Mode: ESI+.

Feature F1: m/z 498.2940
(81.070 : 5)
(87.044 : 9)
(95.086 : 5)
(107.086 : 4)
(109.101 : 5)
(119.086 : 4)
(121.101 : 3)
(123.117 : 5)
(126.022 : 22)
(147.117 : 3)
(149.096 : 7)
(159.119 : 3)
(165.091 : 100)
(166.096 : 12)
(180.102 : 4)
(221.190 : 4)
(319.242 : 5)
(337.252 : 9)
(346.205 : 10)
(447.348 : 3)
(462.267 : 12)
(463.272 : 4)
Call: Small ions: 123.117 C9H15+, 109.101 C8H13+, 95.086 C7H11+, 87.044 C4H7O2+. Formula: undetermined. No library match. Eluted at 4.9 min.

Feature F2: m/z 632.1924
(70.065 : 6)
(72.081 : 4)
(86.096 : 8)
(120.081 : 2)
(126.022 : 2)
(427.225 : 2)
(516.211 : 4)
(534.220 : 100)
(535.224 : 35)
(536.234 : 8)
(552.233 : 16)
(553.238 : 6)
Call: Small ions: 86.096 C5H12N+, 70.065 C4H8N+. Formula: undetermined. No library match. Eluted at 3.0 min.

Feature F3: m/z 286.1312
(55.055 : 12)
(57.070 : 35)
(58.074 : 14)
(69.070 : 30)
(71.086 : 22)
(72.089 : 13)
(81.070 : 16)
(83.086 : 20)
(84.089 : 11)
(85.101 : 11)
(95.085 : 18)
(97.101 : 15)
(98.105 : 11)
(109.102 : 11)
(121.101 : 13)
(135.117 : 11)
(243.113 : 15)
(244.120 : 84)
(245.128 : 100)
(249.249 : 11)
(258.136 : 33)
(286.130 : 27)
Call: Losses from the precursor: CO to 258.136, C2H2O to 244.120. Small ions: 135.117 C10H15+, 121.101 C9H13+, 109.102 C8H13+, 97.101 C7H13+, 95.085 C7H11+, 85.101 C6H13+, 83.086 C6H11+, 81.070 C6H9+, 71.086 C5H11+, 69.070 C5H9+, 57.070 C4H9+, 55.055 C4H7+. Formula candidates: C13H21ClN3O2+ (85% of fragment height). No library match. Eluted at 5.4 min.

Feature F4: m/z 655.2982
(70.065 : 12) C4H8N+
(72.081 : 6) C4H10N+
(86.096 : 15) C5H12N+
(126.022 : 37) C2H8NO3S+
(159.117 : 5) C12H15+
(199.148 : 6) C15H19+
(208.064 : 12) C7H14NO4S+
(209.133 : 10)
(227.144 : 11) C16H19O+
(227.182 : 5) C14H27S+
(319.242 : 20)
(335.237 : 6)
(337.252 : 48)
(338.256 : 9)
(460.252 : 6)
(462.267 : 100)
(463.271 : 29)
(464.266 : 5)
(478.263 : 10)
(480.278 : 34)
(481.281 : 9)
(498.290 : 8)
Call: Best ion formula, uncertain: C28H51N2O11S2+. A better scan would help confirm this. Eluted at 3.1 min.

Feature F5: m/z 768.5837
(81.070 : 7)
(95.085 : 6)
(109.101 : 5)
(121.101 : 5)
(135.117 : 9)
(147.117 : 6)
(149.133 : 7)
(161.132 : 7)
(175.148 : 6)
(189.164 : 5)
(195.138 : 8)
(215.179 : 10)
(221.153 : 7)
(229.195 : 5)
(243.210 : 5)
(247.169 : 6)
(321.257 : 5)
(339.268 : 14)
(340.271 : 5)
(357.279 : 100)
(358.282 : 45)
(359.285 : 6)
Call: [M+H]+ of C48H78O7; a weak lead is CC(CCC(=O)OC1CCC2(C)C(CCC3C2CC(O)C2(C)C(C(C)CCC(=O)O)CCC32)C1)C1CCC2C3CCC4CC(O)CCC4(C)C3CC(O)C12C or something close to it. Likely class: Steroids and steroid derivatives. The selected precursor is its M+1 isotope peak. Eluted at 5.0 min.

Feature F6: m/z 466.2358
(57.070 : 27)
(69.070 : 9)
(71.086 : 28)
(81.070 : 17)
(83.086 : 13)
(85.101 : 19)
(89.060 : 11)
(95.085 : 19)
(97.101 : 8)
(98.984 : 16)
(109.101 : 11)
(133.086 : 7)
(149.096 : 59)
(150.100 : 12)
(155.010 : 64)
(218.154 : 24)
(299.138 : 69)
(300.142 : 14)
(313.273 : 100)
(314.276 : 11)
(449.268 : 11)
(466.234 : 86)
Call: Small ions: 109.101 C8H13+, 97.101 C7H13+, 95.085 C7H11+, 89.060 C4H9O2+, 85.101 C6H13+, 83.086 C6H11+, 81.070 C6H9+, 71.086 C5H11+, 69.070 C5H9+, 57.070 C4H9+. Formula candidates: C24H37NO6P+ (89% of fragment height). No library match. Eluted at 5.5 min.

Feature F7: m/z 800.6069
(121.101 : 5) C9H13+
(135.117 : 6) C10H15+
(161.132 : 5) C12H17+
(175.148 : 5) C13H19+
(215.179 : 6) C16H23+
(221.153 : 5) C14H21O2+
(247.169 : 5) C16H23O2+
(319.241 : 6) C24H31+
(337.252 : 29) C24H33O+
(338.255 : 9)
(339.268 : 12) C24H35O+
(355.263 : 91) C24H35O2+
(356.266 : 25)
(357.278 : 100) C24H37O2+
(358.282 : 6)
(373.273 : 58) C24H37O3+
(374.277 : 16)
(375.288 : 7) C24H39O3+
(391.284 : 5) C24H39O4+
(408.311 : 42) C24H42NO4+
(409.314 : 13)
(410.325 : 6) C24H44NO4+
Call: Best ion formula, uncertain: C48H82NO8+. Another ion of the same compound would help confirm this. Eluted at 5.0 min.

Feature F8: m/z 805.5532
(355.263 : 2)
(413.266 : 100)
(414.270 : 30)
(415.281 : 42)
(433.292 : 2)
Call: Best ion formula, uncertain: C48H78NaO8+. Another ion of the same compound would help confirm this. Eluted at 5.1 min.

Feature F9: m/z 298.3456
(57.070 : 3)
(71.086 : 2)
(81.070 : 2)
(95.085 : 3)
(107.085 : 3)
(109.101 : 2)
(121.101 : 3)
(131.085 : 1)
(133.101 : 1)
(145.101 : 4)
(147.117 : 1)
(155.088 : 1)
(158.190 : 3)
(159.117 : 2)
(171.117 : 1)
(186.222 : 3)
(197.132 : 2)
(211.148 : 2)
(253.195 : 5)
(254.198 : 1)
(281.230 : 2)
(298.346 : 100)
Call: Ion formula C20H44N+; adduct and structure open. Eluted at 5.2 min.

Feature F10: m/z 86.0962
(53.003 : 3)
(56.050 : 3) C3H6N+ loss of C2H6
(56.965 : 5)
(57.034 : 3)
(57.058 : 13)
(57.071 : 3) C4H9+ loss of CH3N
(58.066 : 11) C3H8N+ loss of C2H4
(59.050 : 4)
(59.061 : 2)
(69.034 : 12)
(69.070 : 63) C5H9+ loss of NH3
(70.066 : 4) C4H8N+ loss of CH4
(70.074 : 5)
(72.938 : 4)
(86.096 : 100) C5H12N+ precursor
Call: Likely formula C5H11N ([M+H]+, ion C5H12N+). Eluted at 3.2 min.

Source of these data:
Organism: Mus musculus
Mass spectrometer: Q-Exactive
Preparation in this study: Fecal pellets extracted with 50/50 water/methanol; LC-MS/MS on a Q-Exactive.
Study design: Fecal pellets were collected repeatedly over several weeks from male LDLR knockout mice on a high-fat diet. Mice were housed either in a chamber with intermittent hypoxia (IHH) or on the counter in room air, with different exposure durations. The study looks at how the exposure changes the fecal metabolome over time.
Sample metadata: dose: 6 weeks; medium: high-fat diet; material: feces; genotype: LDLR knockout; time: collection 11; latitude and longitude as deposited: 32.84 N, 117.26 W; extract: 50/50 water/methanol; cage: 8; setting: On counter; treatment: room air control
Title: Mouse Fecal Metabolites
Keywords: Mouse, Fecal, Feces
